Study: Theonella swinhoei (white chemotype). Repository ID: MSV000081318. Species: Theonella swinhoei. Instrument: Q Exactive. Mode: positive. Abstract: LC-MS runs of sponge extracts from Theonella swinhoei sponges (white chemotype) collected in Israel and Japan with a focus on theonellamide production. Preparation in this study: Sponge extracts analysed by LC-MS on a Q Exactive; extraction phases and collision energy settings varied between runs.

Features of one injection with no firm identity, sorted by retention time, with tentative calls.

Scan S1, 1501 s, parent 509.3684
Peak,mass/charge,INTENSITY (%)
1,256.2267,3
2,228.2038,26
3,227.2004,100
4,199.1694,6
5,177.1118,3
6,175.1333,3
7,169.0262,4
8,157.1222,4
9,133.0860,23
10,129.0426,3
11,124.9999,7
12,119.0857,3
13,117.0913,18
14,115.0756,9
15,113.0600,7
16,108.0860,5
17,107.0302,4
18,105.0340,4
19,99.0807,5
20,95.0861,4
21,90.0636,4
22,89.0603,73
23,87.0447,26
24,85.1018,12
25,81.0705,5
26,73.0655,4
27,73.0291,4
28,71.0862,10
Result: Low-mass fragments fit 117.0913 C6H13O2+, 115.0756 C6H11O2+, 113.0600 C6H9O2+, 99.0807 C6H11O+, 89.0603 C4H9O2+, 87.0447 C4H7O2+, 85.1018 C6H13+, 71.0862 C5H11+. Often a marker: 89.0603 (polyethylene glycol unit); isomers are possible.

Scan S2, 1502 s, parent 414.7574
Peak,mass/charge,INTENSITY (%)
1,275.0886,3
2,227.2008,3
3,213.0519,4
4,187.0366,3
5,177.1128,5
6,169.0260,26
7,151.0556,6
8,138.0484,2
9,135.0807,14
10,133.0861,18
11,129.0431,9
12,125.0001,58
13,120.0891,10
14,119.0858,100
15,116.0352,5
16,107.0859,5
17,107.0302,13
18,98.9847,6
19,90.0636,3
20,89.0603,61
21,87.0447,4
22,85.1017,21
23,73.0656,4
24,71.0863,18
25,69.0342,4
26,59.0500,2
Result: Low-mass fragments fit 119.0858 C9H11+, 116.0352 C4H6NO3+, 89.0603 C4H9O2+, 85.1017 C6H13+, 71.0863 C5H11+. Often a marker: 89.0603 (polyethylene glycol unit); isomers are possible.

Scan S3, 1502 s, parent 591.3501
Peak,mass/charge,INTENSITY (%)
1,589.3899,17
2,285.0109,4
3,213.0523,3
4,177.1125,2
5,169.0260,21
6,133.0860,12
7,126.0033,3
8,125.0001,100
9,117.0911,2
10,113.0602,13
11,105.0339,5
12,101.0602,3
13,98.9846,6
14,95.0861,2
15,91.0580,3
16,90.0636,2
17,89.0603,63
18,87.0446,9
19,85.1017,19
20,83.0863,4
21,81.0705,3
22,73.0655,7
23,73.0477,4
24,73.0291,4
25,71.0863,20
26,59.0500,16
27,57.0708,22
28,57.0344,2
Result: Low-mass fragments fit 113.0602 C6H9O2+, 89.0603 C4H9O2+, 87.0446 C4H7O2+, 85.1017 C6H13+, 73.0655 C4H9O+, 71.0863 C5H11+, 59.0500 C3H7O+, 57.0708 C4H9+. Often a marker: 89.0603 (polyethylene glycol unit); isomers are possible.

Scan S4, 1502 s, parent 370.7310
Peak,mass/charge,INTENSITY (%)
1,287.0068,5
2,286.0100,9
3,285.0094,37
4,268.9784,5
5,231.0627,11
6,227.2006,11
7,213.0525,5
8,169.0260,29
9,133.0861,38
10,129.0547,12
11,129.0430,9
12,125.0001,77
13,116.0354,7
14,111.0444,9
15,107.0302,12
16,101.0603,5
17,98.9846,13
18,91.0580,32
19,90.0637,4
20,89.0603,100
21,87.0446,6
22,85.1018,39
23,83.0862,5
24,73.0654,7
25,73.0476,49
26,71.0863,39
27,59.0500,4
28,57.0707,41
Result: Low-mass fragments fit 111.0444 C6H7O2+, 89.0603 C4H9O2+, 87.0446 C4H7O2+, 85.1018 C6H13+, 73.0654 C4H9O+, 71.0863 C5H11+, 57.0707 C4H9+. Often a marker: 89.0603 (polyethylene glycol unit); isomers are possible.

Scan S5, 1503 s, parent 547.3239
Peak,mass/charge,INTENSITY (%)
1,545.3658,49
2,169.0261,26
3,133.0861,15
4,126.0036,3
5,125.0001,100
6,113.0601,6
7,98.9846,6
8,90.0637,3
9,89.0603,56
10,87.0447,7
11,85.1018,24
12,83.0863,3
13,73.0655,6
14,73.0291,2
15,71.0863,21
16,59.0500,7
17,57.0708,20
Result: Low-mass fragments fit 113.0601 C6H9O2+, 89.0603 C4H9O2+, 87.0447 C4H7O2+, 85.1018 C6H13+, 73.0655 C4H9O+, 71.0863 C5H11+, 59.0500 C3H7O+, 57.0708 C4H9+. Often a marker: 89.0603 (polyethylene glycol unit); isomers are possible.

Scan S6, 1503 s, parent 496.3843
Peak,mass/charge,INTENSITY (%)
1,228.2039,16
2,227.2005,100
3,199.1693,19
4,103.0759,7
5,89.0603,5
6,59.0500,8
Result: Low-mass fragments fit 103.0759 C5H11O2+, 59.0500 C3H7O+.

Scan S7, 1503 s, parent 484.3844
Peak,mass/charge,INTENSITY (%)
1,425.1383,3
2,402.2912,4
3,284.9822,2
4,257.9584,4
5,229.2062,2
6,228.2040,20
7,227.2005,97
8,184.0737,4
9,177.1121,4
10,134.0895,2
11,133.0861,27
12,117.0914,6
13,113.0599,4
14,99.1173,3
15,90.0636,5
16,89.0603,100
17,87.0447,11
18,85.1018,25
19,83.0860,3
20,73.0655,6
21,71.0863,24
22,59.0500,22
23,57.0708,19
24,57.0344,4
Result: Low-mass fragments fit 117.0914 C6H13O2+, 89.0603 C4H9O2+, 87.0447 C4H7O2+, 85.1018 C6H13+, 73.0655 C4H9O+, 71.0863 C5H11+, 59.0500 C3H7O+, 57.0708 C4H9+. Often a marker: 89.0603 (polyethylene glycol unit); isomers are possible.

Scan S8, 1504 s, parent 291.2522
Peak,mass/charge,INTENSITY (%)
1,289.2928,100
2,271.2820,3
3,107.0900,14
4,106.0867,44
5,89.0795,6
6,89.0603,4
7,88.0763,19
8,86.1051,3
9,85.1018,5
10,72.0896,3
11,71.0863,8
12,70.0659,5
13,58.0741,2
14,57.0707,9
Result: Low-mass fragments fit 88.0763 C4H10NO+, 85.1018 C6H13+, 71.0863 C5H11+, 57.0707 C4H9+.

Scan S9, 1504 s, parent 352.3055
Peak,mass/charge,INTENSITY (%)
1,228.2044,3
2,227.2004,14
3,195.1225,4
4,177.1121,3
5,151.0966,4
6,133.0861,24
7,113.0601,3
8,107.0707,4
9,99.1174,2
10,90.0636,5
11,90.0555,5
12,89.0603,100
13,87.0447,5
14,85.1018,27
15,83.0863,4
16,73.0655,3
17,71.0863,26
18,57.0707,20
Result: Low-mass fragments fit 89.0603 C4H9O2+, 85.1018 C6H13+, 71.0863 C5H11+, 57.0707 C4H9+. Often a marker: 89.0603 (polyethylene glycol unit); isomers are possible.

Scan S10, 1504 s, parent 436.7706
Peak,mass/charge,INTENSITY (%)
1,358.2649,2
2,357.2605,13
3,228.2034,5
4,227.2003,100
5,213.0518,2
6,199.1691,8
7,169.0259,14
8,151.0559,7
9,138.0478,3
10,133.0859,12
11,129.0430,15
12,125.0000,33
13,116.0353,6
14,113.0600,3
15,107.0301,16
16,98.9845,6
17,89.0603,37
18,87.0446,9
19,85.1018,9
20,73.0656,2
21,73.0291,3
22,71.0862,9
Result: Low-mass fragments fit 116.0353 C4H6NO3+, 89.0603 C4H9O2+, 87.0446 C4H7O2+, 85.1018 C6H13+, 71.0862 C5H11+. Often a marker: 89.0603 (polyethylene glycol unit); isomers are possible.

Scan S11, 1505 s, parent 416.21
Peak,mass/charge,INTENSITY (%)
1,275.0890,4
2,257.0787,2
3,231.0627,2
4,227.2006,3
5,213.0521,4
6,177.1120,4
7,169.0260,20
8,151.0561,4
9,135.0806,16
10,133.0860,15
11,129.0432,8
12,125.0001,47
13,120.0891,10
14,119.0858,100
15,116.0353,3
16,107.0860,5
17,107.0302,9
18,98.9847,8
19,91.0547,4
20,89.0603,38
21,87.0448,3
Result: Low-mass fragments fit 119.0858 C9H11+, 107.0860 C8H11+, 89.0603 C4H9O2+. Often a marker: 89.0603 (polyethylene glycol unit); isomers are possible.

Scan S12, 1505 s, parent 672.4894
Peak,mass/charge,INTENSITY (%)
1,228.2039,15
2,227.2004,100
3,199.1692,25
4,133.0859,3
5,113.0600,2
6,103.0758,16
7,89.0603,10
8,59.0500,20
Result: Low-mass fragments fit 103.0758 C5H11O2+, 89.0603 C4H9O2+, 59.0500 C3H7O+.

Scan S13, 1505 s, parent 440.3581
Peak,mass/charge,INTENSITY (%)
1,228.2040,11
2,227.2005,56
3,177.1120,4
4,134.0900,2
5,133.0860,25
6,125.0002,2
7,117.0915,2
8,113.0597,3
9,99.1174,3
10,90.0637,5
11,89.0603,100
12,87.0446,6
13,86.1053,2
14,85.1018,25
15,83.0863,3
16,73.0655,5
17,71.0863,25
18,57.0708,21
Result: Low-mass fragments fit 89.0603 C4H9O2+, 87.0446 C4H7O2+, 85.1018 C6H13+, 71.0863 C5H11+, 57.0708 C4H9+. Often a marker: 89.0603 (polyethylene glycol unit); isomers are possible.

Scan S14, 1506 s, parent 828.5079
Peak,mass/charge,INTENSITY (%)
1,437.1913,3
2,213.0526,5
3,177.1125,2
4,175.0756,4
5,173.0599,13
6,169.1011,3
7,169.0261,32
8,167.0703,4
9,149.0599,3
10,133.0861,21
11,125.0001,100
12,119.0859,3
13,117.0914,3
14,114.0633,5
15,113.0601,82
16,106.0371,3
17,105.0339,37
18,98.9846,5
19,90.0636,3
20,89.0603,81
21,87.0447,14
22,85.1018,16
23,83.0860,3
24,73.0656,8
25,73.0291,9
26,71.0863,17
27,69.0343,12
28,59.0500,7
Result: Low-mass fragments fit 113.0601 C6H9O2+, 89.0603 C4H9O2+, 87.0447 C4H7O2+, 85.1018 C6H13+, 73.0656 C4H9O+, 73.0291 C3H5O2+, 71.0863 C5H11+, 69.0343 C4H5O+, 59.0500 C3H7O+. Often a marker: 89.0603 (polyethylene glycol unit); isomers are possible.

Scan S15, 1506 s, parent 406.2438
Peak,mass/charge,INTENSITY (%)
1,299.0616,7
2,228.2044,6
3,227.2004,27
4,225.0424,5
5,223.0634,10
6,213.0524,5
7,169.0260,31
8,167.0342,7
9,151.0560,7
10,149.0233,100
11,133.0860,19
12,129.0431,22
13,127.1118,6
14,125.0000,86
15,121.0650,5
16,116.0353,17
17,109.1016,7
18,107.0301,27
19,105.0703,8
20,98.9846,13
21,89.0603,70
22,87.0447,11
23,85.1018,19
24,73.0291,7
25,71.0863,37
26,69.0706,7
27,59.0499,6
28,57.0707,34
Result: Low-mass fragments fit 121.0650 C8H9O+, 116.0353 C4H6NO3+, 109.1016 C8H13+, 105.0703 C8H9+, 89.0603 C4H9O2+, 87.0447 C4H7O2+, 85.1018 C6H13+, 73.0291 C3H5O2+, 71.0863 C5H11+, 69.0706 C5H9+, 59.0499 C3H7O+, 57.0707 C4H9+. Often a marker: 89.0603 (polyethylene glycol unit); isomers are possible.

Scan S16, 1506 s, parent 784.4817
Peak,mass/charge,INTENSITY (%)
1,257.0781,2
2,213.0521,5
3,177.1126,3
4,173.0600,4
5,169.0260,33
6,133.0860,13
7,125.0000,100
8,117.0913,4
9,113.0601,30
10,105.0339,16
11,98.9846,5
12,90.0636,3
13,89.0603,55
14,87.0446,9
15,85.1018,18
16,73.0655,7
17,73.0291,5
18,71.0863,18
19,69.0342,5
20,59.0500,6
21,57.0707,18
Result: Low-mass fragments fit 113.0601 C6H9O2+, 89.0603 C4H9O2+, 87.0446 C4H7O2+, 85.1018 C6H13+, 73.0655 C4H9O+, 71.0863 C5H11+, 59.0500 C3H7O+, 57.0707 C4H9+. Often a marker: 89.0603 (polyethylene glycol unit); isomers are possible.

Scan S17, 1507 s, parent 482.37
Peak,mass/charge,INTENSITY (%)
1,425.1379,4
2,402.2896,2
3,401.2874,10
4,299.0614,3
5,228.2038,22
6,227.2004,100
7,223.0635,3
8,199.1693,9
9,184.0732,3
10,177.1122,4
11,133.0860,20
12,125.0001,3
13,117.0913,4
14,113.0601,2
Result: Unknown.

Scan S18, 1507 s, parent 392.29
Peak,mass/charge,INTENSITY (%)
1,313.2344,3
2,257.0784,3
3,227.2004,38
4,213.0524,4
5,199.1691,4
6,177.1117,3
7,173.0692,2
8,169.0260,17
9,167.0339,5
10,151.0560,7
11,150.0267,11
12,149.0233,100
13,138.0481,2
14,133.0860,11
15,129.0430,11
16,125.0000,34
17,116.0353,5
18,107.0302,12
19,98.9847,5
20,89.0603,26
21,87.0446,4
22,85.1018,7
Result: Low-mass fragments fit 89.0603 C4H9O2+, 85.1018 C6H13+. Often a marker: 89.0603 (polyethylene glycol unit); isomers are possible.

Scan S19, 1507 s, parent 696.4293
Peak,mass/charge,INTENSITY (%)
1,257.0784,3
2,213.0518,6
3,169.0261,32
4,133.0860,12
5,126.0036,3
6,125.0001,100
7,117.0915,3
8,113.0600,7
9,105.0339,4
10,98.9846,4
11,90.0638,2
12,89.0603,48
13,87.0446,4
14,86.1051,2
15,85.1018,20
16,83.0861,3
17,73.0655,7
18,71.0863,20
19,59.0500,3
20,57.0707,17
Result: Low-mass fragments fit 113.0600 C6H9O2+, 89.0603 C4H9O2+, 85.1018 C6H13+, 73.0655 C4H9O+, 71.0863 C5H11+, 57.0707 C4H9+. Often a marker: 89.0603 (polyethylene glycol unit); isomers are possible.
